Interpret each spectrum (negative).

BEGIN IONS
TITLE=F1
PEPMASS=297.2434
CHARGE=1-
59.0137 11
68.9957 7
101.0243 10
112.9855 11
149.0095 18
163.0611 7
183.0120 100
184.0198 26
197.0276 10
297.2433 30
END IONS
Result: Fragment formulas: 101.0243 C4H5O3-, 59.0137 C2H3O2-. Ion formula C18H33O3-; adduct and structure open. Some main peaks are unassigned, so the spectrum may be mixed. The spectrum may be mixed. Eluted at 1.4 min. Collision energy 35.

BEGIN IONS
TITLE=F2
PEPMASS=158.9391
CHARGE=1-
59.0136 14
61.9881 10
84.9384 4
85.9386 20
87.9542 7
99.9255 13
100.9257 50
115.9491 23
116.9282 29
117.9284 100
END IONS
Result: Reads as inorganic or metal-containing ion. Eluted at 1.4 min. Collision energy 35.

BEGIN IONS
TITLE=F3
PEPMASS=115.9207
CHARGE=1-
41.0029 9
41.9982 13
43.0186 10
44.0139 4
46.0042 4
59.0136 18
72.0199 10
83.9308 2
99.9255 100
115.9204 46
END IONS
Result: Not annotated. Eluted at 1.4 min. Collision energy 35.

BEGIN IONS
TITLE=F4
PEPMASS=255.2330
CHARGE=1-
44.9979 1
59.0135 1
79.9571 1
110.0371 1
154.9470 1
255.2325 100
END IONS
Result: Main product ions: 59.0135 C2H3O2-, 44.9979 CHO2-. Ion formula probably C16H31O2-. Eluted at 1.4 min. Collision energy 35.

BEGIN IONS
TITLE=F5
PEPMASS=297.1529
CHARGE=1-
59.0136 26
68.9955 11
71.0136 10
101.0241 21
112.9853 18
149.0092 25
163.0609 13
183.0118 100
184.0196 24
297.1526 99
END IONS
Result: C16H25O3S-; most likely C16H26O3S as [M-H]-. No structure assigned. The spectrum may be mixed. Eluted at 1.4 min. Collision energy 35.
Candidates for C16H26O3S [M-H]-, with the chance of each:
  4-decylbenzenesulfonic acid, CCCCCCCCCCc1ccc(S(=O)(=O)O)cc1: 35%
  4-decan-3-ylbenzenesulfonic acid, CCCCCCCC(CC)c1ccc(S(=O)(=O)O)cc1: 3%
  none of these: 62%

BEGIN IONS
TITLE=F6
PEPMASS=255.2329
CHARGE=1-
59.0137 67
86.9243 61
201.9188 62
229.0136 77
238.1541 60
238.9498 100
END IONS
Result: C16H31O2-; most likely C16H32O2 as [M-H]-. No structure assigned. Some main peaks are unassigned, so the spectrum may be mixed. Eluted at 1.4 min. Collision energy 35.

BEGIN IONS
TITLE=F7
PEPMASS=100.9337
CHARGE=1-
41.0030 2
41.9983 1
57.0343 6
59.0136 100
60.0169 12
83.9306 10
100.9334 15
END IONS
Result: Unknown. Eluted at 1.4 min. Collision energy 35.

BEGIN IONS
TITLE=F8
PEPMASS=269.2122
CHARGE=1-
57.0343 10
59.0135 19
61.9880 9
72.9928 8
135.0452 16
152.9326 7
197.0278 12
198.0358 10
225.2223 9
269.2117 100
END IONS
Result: Peaks explained: 225.2223 C15H29O-, 72.9928 C2HO3-, 59.0135 C2H3O2-, 57.0343 C3H5O-. Ion formula probably C16H29O3-. Eluted at 1.5 min. Collision energy 35.

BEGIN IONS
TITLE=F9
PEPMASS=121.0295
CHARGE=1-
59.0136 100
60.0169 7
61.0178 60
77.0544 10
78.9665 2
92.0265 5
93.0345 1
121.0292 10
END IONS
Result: C7H5O2-; most likely C7H6O2 as [M-H]-. No structure assigned. Eluted at 1.5 min. Collision energy 35.

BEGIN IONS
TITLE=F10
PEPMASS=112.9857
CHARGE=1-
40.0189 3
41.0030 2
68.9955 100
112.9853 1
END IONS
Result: Likely Trifluoroacetic acid, O=C(O)C(F)(F)F (C2HF3O2, [M-H]-). Likely class: Carboxylic acids and derivatives. Eluted at 1.5 min. Collision energy 35.
Candidates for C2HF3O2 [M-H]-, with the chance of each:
  Trifluoroacetic acid, O=C(O)C(F)(F)F: 82%
  none of these: 18%

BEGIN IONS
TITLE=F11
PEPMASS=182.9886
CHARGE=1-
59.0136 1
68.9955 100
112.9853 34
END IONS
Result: Ion formula C3HF6O2-; adduct and structure open. This scan alone may not settle the call. Eluted at 1.5 min. Collision energy 35.

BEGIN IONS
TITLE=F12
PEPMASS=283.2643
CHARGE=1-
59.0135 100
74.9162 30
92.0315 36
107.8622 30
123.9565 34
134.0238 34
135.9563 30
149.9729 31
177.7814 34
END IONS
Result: C18H35O2-; most likely C18H36O2 as [M-H]-. No structure assigned. Some main peaks are unassigned, so the spectrum may be mixed. Eluted at 1.5 min. Collision energy 35.

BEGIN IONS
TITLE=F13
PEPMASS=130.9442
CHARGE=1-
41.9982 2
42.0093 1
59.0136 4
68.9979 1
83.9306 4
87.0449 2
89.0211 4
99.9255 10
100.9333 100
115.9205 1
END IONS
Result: Reads as inorganic or metal-containing ion. Eluted at 1.5 min. Collision energy 35.

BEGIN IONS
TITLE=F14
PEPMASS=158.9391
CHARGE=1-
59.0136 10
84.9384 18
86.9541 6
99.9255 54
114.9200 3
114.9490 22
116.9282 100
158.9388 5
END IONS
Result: Reads as inorganic or metal-containing ion. Eluted at 1.5 min. Collision energy 35.

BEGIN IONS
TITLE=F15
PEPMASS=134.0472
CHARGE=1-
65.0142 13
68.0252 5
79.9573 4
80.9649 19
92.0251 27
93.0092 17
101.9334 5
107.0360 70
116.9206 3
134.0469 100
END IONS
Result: Main product ions: 107.0360 C4H3N4-, 92.0251 C4H2N3-, 65.0142 C3HN2-. Likely Adenine, Nc1nc[nH]c2ncnc1-2 (C5H5N5, [M-H]-). Eluted at 1.5 min. Collision energy 35.
Candidates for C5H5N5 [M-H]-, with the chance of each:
  Adenine, Nc1nc[nH]c2ncnc1-2: 89%
  none of these: 11%

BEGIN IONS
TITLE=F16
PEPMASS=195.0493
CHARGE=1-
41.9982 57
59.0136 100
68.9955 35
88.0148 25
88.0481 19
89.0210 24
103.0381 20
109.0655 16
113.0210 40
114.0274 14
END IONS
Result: Small ions: 109.0655 C7H9O-, 59.0136 C2H3O2-. Eluted at 1.5 min. Collision energy 35.

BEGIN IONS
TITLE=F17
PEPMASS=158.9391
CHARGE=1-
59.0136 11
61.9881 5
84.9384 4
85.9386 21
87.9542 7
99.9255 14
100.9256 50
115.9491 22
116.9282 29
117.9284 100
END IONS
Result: Reads as inorganic or metal-containing ion. Eluted at 1.5 min. Collision energy 35.

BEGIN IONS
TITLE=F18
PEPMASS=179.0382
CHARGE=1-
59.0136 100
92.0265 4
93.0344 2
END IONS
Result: C6H11O4S-; most likely C6H12O4S as [M-H]-. No structure assigned. This scan alone may not settle the call. Eluted at 1.5 min. Collision energy 35.

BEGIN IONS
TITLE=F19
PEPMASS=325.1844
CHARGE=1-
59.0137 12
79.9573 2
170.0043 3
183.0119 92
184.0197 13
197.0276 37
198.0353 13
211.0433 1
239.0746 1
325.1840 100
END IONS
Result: [M-H]- of C18H30O3S; a weak lead is 4-dodecan-6-ylbenzenesulfonic acid, CCCCCCC(CCCCC)c1ccc(S(=O)(=O)O)cc1 or something close to it. Eluted at 1.5 min. Collision energy 35.
Candidates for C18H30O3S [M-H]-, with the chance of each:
  4-dodecan-3-ylbenzenesulfonic acid, CCCCCCCCCC(CC)c1ccc(S(=O)(=O)O)cc1: 30%
  4-dodecan-2-ylbenzenesulfonic acid, CCCCCCCCCCC(C)c1ccc(S(=O)(=O)O)cc1: 9%
  4-dodecan-6-ylbenzenesulfonic acid, CCCCCCC(CCCCC)c1ccc(S(=O)(=O)O)cc1: 3%
  4-(4,6,8-trimethylnonan-3-yl)benzenesulfonic acid, CCC(c1ccc(S(=O)(=O)O)cc1)C(C)CC(C)CC(C)C: 3%
  none of these: 55%

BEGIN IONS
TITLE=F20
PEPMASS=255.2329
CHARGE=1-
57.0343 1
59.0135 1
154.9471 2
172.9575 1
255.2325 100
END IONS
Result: Fragment formulas: 59.0135 C2H3O2-, 57.0343 C3H5O-. C16H31O2-; most likely C16H32O2 as [M-H]-. No structure assigned. Eluted at 1.5 min. Collision energy 35.

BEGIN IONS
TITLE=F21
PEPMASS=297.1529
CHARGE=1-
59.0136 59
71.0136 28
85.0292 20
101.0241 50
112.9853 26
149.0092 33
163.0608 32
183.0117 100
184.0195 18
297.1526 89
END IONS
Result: C16H25O3S-; most likely C16H26O3S as [M-H]-. No structure assigned. This scan alone may not settle the call. The spectrum may be mixed. Eluted at 1.5 min. Collision energy 35.
Candidates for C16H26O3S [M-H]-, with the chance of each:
  4-decan-3-ylbenzenesulfonic acid, CCCCCCCC(CC)c1ccc(S(=O)(=O)O)cc1: 8%
  4-decan-2-ylbenzenesulfonic acid, CCCCCCCCC(C)c1ccc(S(=O)(=O)O)cc1: 6%
  none of these: 86%

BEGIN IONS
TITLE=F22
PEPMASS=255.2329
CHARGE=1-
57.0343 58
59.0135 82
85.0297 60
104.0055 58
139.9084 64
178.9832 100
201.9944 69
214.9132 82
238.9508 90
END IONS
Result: Ion formula probably C16H31O2-. Some main peaks are unassigned, so the spectrum may be mixed. Eluted at 1.5 min. Collision energy 35.

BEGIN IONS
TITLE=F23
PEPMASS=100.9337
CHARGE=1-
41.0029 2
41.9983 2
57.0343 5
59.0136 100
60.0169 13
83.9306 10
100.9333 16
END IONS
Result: Not annotated. Eluted at 1.5 min. Collision energy 35.

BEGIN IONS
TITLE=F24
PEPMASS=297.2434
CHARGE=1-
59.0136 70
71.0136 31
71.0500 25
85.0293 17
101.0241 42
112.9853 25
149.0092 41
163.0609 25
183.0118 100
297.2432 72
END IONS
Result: C18H33O3-; most likely C18H34O3 as [M-H]-. No structure assigned. The spectrum may be mixed. Eluted at 1.5 min. Collision energy 35.

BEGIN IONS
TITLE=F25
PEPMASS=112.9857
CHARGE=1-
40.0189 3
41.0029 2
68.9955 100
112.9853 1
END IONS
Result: Likely Trifluoroacetic acid, O=C(O)C(F)(F)F (C2HF3O2, [M-H]-). Eluted at 1.5 min. Collision energy 35.
Candidates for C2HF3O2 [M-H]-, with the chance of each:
  Trifluoroacetic acid, O=C(O)C(F)(F)F: 82%
  none of these: 18%

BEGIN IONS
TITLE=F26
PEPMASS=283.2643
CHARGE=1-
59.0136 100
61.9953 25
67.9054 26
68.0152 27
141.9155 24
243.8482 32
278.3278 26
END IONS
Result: C18H35O2-; most likely C18H36O2 as [M-H]-. No structure assigned. Some main peaks are unassigned, so the spectrum may be mixed. Eluted at 1.6 min. Collision energy 35.

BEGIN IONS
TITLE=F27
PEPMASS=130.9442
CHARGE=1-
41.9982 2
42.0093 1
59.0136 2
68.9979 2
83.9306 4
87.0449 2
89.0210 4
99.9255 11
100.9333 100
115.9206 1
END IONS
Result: Reads as inorganic or metal-containing ion. Eluted at 1.6 min. Collision energy 35.

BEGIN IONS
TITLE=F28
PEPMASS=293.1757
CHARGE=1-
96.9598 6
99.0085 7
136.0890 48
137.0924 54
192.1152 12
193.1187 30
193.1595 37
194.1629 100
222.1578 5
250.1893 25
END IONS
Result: Ion formula probably C17H25O4-. Some main peaks are unassigned, so the spectrum may be mixed. Eluted at 1.6 min. Collision energy 35.

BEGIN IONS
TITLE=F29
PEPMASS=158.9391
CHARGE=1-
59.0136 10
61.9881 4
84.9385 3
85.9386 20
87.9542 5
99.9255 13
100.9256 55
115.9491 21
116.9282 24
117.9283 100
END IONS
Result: Reads as inorganic or metal-containing ion. Eluted at 1.6 min. Collision energy 35.

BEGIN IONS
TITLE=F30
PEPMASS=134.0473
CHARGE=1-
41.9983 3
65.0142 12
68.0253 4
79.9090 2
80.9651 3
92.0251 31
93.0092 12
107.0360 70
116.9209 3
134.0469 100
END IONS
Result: Likely Adenine, Nc1nc[nH]c2ncnc1-2 (C5H5N5, [M-H]-). Eluted at 1.6 min. Collision energy 35.
Candidates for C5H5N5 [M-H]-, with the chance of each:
  Adenine, Nc1nc[nH]c2ncnc1-2: 88%
  none of these: 12%

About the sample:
Source: Homo sapiens
MS platform: Thermo Orbitrap Fusion Lumos Tribrid
Preparation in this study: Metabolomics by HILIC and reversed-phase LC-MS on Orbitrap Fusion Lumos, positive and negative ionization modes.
Material: CAR-T cells
Treatment: rapamycin (mTOR inhibitor)
Method: HILIC negative mode
Health: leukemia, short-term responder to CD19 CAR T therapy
Sample: outcome: Short term responders
Study: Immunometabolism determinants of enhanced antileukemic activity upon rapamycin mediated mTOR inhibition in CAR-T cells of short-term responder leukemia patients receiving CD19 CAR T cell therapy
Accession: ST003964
